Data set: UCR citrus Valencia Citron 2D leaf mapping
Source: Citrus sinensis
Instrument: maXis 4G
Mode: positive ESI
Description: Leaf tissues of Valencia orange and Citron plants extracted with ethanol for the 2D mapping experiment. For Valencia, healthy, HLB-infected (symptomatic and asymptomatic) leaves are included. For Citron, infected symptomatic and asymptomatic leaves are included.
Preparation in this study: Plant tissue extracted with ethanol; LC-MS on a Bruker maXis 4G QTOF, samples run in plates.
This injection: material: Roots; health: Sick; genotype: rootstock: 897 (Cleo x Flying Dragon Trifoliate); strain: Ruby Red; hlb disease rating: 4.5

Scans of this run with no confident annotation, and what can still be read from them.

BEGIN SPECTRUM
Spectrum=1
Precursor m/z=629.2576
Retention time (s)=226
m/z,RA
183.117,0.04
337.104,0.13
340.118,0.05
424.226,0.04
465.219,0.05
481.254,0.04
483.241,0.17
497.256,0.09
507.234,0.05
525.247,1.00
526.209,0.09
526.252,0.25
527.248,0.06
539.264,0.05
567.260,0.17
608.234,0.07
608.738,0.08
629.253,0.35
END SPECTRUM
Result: C31H42NaO12+; most likely C31H42O12 as [M+Na]+. No structure assigned. (p = 0.89).
Peak assignments: m/z 629.253 C31H42NaO12+ precursor; m/z 567.260 C30H40NaO9+ loss of CH2O3; m/z 497.256 C29H37O7+ loss of C2H5NaO5

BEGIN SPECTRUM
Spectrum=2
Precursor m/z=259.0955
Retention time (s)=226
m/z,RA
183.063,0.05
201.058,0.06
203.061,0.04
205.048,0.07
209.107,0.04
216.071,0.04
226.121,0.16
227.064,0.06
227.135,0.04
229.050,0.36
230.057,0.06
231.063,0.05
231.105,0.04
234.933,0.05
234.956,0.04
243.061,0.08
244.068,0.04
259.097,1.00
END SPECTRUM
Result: Tentative composition C15H15O4+.

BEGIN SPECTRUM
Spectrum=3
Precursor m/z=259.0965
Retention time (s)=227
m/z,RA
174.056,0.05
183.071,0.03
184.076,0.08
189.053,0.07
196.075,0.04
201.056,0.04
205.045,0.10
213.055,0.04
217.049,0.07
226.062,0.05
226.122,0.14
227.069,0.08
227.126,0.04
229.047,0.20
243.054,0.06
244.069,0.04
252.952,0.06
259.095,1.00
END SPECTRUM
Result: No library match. No formula scored well. Precursor loses CH4O to 227.069, C3H6 to 217.049, C2H6O to 213.055.

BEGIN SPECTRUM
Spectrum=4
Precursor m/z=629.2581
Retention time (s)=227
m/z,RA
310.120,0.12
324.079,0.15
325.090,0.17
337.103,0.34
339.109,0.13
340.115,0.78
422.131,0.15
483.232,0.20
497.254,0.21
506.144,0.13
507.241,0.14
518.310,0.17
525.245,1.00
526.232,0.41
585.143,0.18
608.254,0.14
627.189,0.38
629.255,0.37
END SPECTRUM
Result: Tentative composition C31H42NaO12+. A better scan would help confirm this. (p = 0.72).
Peak assignments: m/z 629.255 C31H42NaO12+ precursor; m/z 483.232 C26H36NaO7+ loss of C5H6O5; m/z 339.109 C16H19O8+

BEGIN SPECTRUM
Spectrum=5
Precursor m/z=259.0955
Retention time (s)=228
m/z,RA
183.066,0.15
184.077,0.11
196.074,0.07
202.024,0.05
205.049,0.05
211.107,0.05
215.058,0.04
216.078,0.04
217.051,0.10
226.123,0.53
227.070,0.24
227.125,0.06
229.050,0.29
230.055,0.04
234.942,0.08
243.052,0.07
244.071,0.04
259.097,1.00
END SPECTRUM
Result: C15H15O4+; most likely C15H14O4 as [M+H]+. No structure assigned.

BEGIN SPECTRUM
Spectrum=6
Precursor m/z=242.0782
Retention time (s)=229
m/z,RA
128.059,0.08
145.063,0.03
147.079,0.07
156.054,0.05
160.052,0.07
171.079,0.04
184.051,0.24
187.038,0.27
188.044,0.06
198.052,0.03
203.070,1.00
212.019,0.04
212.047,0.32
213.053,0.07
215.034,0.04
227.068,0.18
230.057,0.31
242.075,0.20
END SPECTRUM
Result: Tentative composition C12H13NNaO3+. A better scan would help confirm this. (p = 0.74).
Peak assignments: m/z 203.070 C12H11O3+ loss of H2NNa

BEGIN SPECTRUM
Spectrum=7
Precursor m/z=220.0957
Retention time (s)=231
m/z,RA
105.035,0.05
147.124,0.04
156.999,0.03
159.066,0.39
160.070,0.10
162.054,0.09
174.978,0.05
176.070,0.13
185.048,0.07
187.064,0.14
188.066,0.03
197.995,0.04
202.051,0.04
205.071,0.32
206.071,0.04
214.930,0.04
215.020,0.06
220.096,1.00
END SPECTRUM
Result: The ion is C12H14NO3+. A better scan would help confirm this. (p = 0.98).
Peak assignments: m/z 220.096 C12H14NO3+ precursor; m/z 176.070 C10H10NO2+ loss of C2H4O; m/z 162.054 C9H8NO2+ loss of C3H6O; m/z 105.035 C7H5O+ loss of C5H9NO2

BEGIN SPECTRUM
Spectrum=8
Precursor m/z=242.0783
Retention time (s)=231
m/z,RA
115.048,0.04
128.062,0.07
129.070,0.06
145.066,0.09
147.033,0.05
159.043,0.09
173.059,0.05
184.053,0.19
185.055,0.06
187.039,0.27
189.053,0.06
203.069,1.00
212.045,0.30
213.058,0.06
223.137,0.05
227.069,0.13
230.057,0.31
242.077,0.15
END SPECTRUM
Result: Tentative composition C12H13NNaO3+. A better scan would help confirm this. (p = 0.75).
Peak assignments: m/z 242.077 C12H13NNaO3+ precursor; m/z 187.039 C11H7O3+ loss of CH6NNa; m/z 173.059 C11H9O2+ loss of CH4NNaO; m/z 145.066 C10H9O+ loss of C2H4NNaO2; m/z 129.070 C10H9+ loss of C2H4NNaO3
